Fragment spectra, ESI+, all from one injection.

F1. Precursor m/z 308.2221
strong (>30%): 76.0399 [C2H6NO2+] 81.0705 [C6H9+] 93.0704 [C7H9+] 95.0859 [C7H11+] 99.0445 [C5H7O2+] 107.0859 [C8H11+] 109.1015 [C8H13+] 117.0913 [C6H13O2+] 121.1014 [C9H13+] 123.0806 125.0962 126.0527 133.1013 [C10H13+] 135.1168 [C10H15+] 184.1696 [C11H22NO+] 206.1514 215.1794 [C16H23+ (loss of C2H7NO3)] 233.1904 [C16H25O+ (loss of C2H5NO2)] 251.2093 291.1331
medium (5-30%): 85.0654 [C5H9O+] 145.1012 [C11H13+]
Result: Likely formula C18H29NO3 ([M+H]+, ion C18H30NO3+). (p = 0.76). RT = 174 s

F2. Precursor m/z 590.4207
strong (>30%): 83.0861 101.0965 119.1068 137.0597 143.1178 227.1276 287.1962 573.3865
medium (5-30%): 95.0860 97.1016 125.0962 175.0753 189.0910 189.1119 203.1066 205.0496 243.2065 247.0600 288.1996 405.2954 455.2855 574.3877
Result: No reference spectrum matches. Formula: undetermined. Fragments with one fitting formula: 143.1178 C7H15N2O+, 119.1068 C6H15O2+, 101.0965 C6H13O+, 97.1016 C7H13+, 95.0860 C7H11+, 83.0861 C6H11+. RT = 294 s

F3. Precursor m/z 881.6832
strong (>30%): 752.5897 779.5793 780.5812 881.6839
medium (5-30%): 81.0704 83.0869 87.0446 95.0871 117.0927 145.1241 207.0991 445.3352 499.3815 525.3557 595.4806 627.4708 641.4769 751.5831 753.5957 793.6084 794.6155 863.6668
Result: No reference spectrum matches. Formula: undetermined. Fragments with one fitting formula: 87.0446 C4H7O2+, 81.0704 C6H9+. RT = 443 s

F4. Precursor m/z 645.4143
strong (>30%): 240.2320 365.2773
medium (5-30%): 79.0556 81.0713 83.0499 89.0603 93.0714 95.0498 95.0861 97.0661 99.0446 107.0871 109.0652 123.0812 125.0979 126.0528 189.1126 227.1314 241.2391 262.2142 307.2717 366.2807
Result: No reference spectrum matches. Formula: undetermined. Fragments with one fitting formula: 109.0652 C7H9O+, 99.0446 C5H7O2+, 95.0861 C7H11+, 95.0498 C6H7O+, 89.0603 C4H9O2+. RT = 261 s

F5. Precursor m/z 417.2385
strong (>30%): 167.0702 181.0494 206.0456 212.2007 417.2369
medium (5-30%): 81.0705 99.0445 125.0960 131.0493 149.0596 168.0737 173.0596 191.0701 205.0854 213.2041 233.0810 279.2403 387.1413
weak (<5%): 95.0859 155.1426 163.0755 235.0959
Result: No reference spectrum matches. Tentative formulas, best first: C23H33N2O5+ (score 0.58, explains 86%). Top candidate: [M+H]+ of C23H32N2O5. Under C23H33N2O5+: fragments: 235.0959 C13H15O4+, 233.0810 C13H13O4+, 212.2007 C13H26NO+, 206.0456 C10H8NO4+, 205.0854 C12H13O3+, 191.0701 C11H11O3+, 181.0494 C9H9O4+, 173.0596 C11H9O2+, 167.0702 C9H11O3+, 163.0755 C10H11O2+, 155.1426 C10H19O+, 149.0596 C9H9O2+, 131.0493 C9H7O+, 99.0445 C5H7O2+, 95.0859 C7H11+, 81.0705 C6H9+. RT = 220 s

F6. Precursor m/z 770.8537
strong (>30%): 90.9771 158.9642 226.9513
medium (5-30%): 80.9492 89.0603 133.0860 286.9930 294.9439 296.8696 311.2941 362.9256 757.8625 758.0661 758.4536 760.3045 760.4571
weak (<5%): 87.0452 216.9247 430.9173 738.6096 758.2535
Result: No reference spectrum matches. Formula: undetermined. Fragments with one fitting formula: 133.0860 C6H13O3+, 89.0603 C4H9O2+. RT = 467 s

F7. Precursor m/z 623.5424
strong (>30%): 262.2138 [C15H29NNaO+] 323.2665
medium (5-30%): 125.0978 227.1310 263.2172 324.2699
weak (<5%): 81.0711 107.0870 123.0807 189.1149 262.1883 323.2310 [C16H32N2NaO3+]
Result: Tentative composition C34H72N4NaO4+. (p = 0.51). RT = 271 s

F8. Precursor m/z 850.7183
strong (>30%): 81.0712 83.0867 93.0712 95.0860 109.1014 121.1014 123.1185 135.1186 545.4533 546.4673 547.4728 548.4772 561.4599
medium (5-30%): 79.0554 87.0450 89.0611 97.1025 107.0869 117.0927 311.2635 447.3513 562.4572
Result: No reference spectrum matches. Formula: undetermined. Fragments with one fitting formula: 121.1014 C9H13+, 109.1014 C8H13+, 95.0860 C7H11+. RT = 400 s

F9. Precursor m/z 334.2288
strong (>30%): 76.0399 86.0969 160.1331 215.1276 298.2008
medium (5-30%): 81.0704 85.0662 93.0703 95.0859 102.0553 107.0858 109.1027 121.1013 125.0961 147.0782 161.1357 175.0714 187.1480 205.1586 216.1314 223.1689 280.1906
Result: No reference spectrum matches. Formula: undetermined. Fragments with one fitting formula: 121.1013 C9H13+, 107.0858 C8H11+, 102.0553 C4H8NO2+, 95.0859 C7H11+, 93.0703 C7H9+, 86.0969 C5H12N+, 81.0704 C6H9+, 76.0399 C2H6NO2+. RT = 135 s

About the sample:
Listed for the study as a whole: Homo sapiens, environmental samples
Acquired on: Orbitrap (Q-Exactive)
Preparation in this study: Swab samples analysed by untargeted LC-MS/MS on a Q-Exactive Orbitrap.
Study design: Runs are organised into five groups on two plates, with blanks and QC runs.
Material: swab
